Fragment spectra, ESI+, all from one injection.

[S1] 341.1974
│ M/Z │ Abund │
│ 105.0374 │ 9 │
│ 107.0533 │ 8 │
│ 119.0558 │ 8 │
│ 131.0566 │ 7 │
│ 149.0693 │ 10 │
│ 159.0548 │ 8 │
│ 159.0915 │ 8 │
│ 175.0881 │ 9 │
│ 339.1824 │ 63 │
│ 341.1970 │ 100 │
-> Tentative composition C18H29O6+. Possibly formed in the source. tR 4.4 min.

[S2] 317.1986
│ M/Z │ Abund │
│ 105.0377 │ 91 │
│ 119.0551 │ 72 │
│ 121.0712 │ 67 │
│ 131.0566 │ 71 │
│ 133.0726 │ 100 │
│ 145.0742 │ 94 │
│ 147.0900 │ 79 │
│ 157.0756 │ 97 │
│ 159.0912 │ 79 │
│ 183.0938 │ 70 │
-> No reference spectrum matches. No confident formula. Fragments with one fitting formula: 157.0756 C10H9N2+. tR 4.4 min.

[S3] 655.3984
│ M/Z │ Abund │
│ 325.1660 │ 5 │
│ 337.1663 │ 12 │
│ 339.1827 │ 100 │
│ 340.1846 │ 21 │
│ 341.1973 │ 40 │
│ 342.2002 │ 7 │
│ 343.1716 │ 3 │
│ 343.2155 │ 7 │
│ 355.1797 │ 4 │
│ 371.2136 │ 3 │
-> Ion formula C40H56NaO6+; adduct and structure open. tR 4.5 min.

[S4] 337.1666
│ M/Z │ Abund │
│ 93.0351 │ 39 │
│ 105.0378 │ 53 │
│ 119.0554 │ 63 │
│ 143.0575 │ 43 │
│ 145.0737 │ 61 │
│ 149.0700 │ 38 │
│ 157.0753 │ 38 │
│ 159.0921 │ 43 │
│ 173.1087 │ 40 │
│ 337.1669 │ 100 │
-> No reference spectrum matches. No confident formula. tR 4.5 min.

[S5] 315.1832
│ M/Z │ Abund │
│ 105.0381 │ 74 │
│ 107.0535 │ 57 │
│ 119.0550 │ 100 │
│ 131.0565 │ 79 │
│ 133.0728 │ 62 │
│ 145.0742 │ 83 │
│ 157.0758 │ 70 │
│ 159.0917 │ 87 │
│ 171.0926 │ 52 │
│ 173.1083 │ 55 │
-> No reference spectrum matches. No confident formula. Fragments with one fitting formula: 157.0758 C10H9N2+. tR 4.5 min.

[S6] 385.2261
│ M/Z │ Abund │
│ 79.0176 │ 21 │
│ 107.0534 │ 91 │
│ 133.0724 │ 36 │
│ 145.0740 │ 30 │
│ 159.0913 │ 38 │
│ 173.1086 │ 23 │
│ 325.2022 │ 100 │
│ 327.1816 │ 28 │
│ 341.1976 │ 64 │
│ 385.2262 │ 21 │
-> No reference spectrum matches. No confident formula. Fragments with one fitting formula: 79.0176 C5H3O+. tR 4.5 min.

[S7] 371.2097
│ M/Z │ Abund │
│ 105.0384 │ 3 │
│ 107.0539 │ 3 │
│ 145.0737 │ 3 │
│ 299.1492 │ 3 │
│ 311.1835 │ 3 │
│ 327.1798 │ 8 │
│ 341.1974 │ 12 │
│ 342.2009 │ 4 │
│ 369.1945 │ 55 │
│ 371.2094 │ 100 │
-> Tentative composition C23H28N2NaO+. This scan alone may not settle the call. tR 4.6 min.

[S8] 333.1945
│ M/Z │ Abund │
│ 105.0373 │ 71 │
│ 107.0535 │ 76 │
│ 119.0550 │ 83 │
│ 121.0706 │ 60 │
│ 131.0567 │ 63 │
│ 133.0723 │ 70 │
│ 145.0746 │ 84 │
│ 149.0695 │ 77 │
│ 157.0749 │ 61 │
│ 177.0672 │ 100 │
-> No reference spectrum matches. No confident formula. tR 4.6 min.

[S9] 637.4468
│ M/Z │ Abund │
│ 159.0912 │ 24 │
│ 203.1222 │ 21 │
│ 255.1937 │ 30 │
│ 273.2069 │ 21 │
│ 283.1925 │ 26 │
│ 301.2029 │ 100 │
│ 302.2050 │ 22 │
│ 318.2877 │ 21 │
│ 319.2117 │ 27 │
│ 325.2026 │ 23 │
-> Tentative composition C40H61O6+. tR 4.7 min.

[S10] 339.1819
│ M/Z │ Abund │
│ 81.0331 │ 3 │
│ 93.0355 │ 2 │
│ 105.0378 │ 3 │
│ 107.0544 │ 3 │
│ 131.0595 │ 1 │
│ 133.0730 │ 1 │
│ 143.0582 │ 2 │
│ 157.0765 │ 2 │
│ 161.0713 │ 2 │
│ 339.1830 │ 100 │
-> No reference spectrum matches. No confident formula. Fragments with one fitting formula: 157.0765 C10H9N2+, 81.0331 C5H5O+. tR 4.8 min.

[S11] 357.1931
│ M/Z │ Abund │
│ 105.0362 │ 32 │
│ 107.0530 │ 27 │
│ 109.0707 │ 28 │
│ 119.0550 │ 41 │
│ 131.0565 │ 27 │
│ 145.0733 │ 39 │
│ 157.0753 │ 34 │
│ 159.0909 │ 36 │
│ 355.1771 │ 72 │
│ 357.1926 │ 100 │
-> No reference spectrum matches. No confident formula. tR 4.9 min.

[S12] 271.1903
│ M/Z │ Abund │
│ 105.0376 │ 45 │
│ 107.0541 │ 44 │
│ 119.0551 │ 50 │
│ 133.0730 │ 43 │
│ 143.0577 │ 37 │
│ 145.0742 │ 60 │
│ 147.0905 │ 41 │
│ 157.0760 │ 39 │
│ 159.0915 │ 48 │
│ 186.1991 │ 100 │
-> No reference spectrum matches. No confident formula. Fragments with one fitting formula: 157.0760 C10H9N2+. tR 4.9 min.

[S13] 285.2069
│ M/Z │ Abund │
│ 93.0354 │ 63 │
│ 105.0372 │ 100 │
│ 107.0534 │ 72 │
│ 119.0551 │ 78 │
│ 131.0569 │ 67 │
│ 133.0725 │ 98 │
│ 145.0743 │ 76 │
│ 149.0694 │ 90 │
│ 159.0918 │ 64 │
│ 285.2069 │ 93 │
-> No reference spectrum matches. No confident formula. tR 4.9 min.

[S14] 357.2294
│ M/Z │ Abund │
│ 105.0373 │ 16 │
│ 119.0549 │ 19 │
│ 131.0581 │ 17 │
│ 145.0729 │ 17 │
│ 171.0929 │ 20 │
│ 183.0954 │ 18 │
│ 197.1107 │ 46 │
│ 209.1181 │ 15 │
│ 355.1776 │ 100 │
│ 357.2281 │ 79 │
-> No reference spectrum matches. No confident formula. tR 5.0 min.

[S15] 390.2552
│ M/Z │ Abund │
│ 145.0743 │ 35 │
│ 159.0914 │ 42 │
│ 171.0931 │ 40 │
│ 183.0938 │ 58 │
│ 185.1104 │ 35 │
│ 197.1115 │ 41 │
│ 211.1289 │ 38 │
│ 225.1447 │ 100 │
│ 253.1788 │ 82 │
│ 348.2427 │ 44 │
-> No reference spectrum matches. No confident formula. tR 5.1 min.

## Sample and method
Organism: Sarcophyton glaucum
Acquired on: maXis
Latitude and longitude as deposited: 7.70 N, 134.56 E
Strain: S. glaucum clade D
Material: soft coral crude extract
Method: C18 reverse phase, ESI positive, maXis
Extract: dichloromethane-methanol (1:1)
Dataset: Sarcophyton coral samples from Palau
Repository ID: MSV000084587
